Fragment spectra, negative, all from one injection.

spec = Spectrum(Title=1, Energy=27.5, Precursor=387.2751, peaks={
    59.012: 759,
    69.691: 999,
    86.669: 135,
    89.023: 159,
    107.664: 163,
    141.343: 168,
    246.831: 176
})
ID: C21H39O6-; most likely C21H40O6 as [M-H]-. No structure assigned. Much of the strong signal is not assigned to this ion.

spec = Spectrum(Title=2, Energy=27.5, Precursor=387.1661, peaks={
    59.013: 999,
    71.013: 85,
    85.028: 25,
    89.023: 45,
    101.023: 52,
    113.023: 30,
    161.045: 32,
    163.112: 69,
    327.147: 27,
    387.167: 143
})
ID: Best ion formula, uncertain: C18H27O9-. This spectrum alone may not be enough to confirm it.

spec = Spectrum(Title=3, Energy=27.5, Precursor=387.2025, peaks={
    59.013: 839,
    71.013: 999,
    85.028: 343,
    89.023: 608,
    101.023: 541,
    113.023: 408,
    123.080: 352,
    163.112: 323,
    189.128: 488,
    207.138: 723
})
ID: Losses from the precursor: C6H12O6 to 207.138. Formula: undetermined. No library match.

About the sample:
Species named by the depositors: Morus alba
Instrument: Q Exactive
Study: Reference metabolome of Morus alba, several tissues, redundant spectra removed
